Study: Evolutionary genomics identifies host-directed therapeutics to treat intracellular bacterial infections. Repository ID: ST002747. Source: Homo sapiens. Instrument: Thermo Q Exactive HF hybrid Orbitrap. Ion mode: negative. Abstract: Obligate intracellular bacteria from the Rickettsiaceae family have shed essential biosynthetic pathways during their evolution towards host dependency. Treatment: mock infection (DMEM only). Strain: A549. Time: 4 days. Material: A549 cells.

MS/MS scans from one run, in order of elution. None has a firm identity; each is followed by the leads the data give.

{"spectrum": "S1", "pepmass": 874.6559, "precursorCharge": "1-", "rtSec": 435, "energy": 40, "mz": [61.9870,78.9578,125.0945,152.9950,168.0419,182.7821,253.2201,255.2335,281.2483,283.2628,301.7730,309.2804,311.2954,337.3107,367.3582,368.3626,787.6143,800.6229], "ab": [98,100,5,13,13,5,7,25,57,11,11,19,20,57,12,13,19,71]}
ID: Ion formula C48H93NO10P-; adduct and structure open.

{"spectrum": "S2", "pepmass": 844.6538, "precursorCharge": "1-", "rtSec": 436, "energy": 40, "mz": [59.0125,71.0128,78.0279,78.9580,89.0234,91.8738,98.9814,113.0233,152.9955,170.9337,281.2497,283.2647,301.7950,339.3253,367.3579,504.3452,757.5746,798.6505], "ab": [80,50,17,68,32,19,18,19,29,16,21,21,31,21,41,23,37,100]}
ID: Tentative composition C47H90NO11-. Another ion of the same compound would help confirm this.

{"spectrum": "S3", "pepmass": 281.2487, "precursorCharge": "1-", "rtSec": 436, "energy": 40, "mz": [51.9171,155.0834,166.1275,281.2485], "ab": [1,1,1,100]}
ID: Tentative composition C18H33O2-. May be an in-source fragment.

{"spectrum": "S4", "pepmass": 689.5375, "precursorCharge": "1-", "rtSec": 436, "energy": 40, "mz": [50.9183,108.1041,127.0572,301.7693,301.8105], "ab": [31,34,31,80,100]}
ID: Tentative composition C42H73O7-. Some main peaks are unassigned, so the spectrum may be mixed.

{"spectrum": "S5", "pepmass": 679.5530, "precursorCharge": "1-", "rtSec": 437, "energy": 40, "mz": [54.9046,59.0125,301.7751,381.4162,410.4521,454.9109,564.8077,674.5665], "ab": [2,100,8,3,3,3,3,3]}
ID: Tentative composition C41H75O7-.

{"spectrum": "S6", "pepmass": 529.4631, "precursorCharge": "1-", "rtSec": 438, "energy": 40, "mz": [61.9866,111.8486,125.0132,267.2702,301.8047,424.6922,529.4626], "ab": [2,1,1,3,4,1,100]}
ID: Tentative composition C35H61O3-.

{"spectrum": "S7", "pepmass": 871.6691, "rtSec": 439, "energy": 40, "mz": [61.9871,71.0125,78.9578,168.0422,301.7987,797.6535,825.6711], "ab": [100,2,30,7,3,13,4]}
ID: Tentative composition C49H92NO11-. The selected precursor is its M+1 isotope peak.

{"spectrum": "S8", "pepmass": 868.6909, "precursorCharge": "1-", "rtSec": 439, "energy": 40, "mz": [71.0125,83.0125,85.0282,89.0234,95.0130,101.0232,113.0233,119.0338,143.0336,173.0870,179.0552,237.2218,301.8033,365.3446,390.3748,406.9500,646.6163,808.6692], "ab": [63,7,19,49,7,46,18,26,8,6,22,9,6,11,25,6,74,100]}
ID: Ion formula C50H94NO10-; adduct and structure open.
